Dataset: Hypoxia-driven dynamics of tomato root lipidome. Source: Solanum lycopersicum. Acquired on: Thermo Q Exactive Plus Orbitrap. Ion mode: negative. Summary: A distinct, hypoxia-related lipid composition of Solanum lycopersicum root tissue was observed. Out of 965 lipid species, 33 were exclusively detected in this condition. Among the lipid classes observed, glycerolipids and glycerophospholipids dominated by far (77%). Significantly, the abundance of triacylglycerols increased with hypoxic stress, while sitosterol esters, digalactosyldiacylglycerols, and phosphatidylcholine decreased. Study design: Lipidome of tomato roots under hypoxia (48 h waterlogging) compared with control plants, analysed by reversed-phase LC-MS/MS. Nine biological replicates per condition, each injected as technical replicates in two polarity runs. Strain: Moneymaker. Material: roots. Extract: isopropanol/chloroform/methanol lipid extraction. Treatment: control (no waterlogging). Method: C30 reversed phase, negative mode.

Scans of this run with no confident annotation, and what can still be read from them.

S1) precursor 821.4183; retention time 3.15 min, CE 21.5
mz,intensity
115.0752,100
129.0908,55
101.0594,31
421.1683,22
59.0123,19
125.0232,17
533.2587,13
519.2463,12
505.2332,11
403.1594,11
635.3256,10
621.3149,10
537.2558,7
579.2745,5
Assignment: Best ion formula, uncertain: C39H65O18-.

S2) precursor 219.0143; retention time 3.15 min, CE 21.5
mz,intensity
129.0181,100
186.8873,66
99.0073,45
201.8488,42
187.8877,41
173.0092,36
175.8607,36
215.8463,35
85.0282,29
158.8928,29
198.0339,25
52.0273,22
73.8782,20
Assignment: Reads as inorganic or metal-containing ion. A better scan would help confirm this. (p = 0.78)

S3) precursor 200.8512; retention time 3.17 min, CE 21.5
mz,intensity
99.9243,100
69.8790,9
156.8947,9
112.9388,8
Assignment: Reads as inorganic or metal-containing ion. A better scan would help confirm this. (p = 0.78) The spectrum may be mixed.

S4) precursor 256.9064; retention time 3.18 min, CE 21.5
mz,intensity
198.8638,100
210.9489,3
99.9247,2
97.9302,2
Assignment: Reads as inorganic or metal-containing ion. A better scan would help confirm this. (p = 0.78)

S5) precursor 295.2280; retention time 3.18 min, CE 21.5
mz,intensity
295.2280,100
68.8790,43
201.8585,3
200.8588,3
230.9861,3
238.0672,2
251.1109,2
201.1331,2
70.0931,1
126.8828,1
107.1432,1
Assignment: Best ion formula, uncertain: C18H31O3-.

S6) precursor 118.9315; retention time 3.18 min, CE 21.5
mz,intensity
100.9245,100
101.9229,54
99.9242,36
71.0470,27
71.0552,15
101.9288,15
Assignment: Reads as inorganic or metal-containing ion. (p = 0.80) The spectrum may be mixed.

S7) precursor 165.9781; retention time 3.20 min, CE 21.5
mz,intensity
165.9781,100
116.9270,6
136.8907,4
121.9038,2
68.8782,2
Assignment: Reads as inorganic or metal-containing ion. (p = 0.80)

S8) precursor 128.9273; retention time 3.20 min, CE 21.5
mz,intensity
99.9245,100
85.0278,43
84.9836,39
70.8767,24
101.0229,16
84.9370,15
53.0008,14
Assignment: Reads as inorganic or metal-containing ion. (p = 0.80) The spectrum may be mixed.

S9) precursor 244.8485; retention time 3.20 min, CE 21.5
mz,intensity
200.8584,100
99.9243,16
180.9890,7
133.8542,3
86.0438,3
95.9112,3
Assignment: Reads as inorganic or metal-containing ion. A better scan would help confirm this. (p = 0.78)

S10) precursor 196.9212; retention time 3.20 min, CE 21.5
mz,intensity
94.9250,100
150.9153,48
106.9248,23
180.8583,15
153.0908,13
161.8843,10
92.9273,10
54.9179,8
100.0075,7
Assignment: Reads as inorganic or metal-containing ion. A better scan would help confirm this. (p = 0.78)

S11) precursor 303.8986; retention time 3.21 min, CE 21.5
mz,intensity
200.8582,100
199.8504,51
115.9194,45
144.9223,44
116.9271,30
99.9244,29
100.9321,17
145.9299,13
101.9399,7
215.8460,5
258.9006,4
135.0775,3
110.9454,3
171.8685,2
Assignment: Reads as inorganic or metal-containing ion. (p = 0.80)

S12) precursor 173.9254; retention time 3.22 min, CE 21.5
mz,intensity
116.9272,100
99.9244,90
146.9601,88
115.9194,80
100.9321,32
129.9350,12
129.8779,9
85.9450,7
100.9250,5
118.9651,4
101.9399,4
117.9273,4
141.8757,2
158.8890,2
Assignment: Reads as inorganic or metal-containing ion. (p = 0.80)

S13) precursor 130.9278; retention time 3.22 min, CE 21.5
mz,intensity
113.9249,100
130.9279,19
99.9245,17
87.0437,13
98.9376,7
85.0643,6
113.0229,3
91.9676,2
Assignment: Reads as inorganic or metal-containing ion. (p = 0.80)

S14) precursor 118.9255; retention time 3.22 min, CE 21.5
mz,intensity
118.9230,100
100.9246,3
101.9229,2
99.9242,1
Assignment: Reads as inorganic or metal-containing ion. (p = 0.80)

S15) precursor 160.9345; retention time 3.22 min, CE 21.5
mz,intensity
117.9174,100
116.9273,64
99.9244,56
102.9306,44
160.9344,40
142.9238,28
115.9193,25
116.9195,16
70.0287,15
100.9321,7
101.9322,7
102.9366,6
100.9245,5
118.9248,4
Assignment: Reads as inorganic or metal-containing ion. (p = 0.80) The spectrum may be mixed.

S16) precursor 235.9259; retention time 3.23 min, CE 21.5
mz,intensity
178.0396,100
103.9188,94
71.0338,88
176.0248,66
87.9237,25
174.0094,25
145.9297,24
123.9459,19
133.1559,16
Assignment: Reads as inorganic or metal-containing ion. A better scan would help confirm this. (p = 0.78)

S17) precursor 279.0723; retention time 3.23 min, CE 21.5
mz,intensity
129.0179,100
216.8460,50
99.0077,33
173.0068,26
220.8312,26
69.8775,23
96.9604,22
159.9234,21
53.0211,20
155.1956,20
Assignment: Best ion formula, uncertain: C10H15O9-. A better scan would help confirm this. Some main peaks are unassigned, so the spectrum may be mixed.

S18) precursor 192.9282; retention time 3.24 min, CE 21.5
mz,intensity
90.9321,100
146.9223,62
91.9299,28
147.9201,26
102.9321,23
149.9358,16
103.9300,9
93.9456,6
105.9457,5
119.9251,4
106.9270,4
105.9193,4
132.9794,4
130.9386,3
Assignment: Reads as inorganic or metal-containing ion. (p = 0.80)

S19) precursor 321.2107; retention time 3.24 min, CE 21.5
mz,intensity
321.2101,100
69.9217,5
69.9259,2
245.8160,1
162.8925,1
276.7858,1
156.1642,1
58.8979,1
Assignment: Best ion formula, uncertain: C16H33O4S-. A better scan would help confirm this.

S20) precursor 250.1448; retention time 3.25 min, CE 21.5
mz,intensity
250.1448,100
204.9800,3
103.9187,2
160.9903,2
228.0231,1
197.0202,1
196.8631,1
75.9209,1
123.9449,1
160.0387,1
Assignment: Reads as inorganic or metal-containing ion. A better scan would help confirm this. (p = 0.78)

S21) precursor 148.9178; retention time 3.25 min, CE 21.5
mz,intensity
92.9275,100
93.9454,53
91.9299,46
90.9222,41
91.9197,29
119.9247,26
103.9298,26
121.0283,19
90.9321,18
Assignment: Reads as inorganic or metal-containing ion. (p = 0.80)

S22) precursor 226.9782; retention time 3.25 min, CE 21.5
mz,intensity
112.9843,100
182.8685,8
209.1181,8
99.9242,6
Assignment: Reads as inorganic or metal-containing ion. (p = 0.80)

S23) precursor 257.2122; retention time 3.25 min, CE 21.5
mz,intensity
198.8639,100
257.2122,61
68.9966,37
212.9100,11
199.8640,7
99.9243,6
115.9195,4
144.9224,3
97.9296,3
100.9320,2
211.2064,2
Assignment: Reads as inorganic or metal-containing ion. (p = 0.80) The spectrum may be mixed.

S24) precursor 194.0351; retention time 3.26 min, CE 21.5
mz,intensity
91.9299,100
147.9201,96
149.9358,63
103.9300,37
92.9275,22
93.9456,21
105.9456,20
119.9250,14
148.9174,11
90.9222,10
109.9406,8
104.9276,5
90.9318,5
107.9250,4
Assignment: Reads as inorganic or metal-containing ion. (p = 0.80) The spectrum may be mixed.

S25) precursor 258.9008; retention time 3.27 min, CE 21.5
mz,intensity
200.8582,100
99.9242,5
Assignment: Reads as inorganic or metal-containing ion. A better scan would help confirm this. (p = 0.78)

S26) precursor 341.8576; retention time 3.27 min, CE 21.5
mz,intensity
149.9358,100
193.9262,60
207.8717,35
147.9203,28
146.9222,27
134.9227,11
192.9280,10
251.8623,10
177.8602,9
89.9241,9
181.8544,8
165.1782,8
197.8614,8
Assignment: Reads as inorganic or metal-containing ion. (p = 0.80)

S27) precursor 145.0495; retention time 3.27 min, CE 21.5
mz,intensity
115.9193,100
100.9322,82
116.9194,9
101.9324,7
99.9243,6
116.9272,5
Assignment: Reads as inorganic or metal-containing ion. (p = 0.80) The spectrum may be mixed.

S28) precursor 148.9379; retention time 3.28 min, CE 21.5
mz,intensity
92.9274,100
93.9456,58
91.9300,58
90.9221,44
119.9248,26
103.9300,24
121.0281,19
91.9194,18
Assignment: Reads as inorganic or metal-containing ion. (p = 0.80) The spectrum may be mixed.

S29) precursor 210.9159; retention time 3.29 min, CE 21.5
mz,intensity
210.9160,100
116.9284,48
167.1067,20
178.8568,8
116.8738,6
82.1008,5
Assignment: Reads as inorganic or metal-containing ion. A better scan would help confirm this. (p = 0.78)
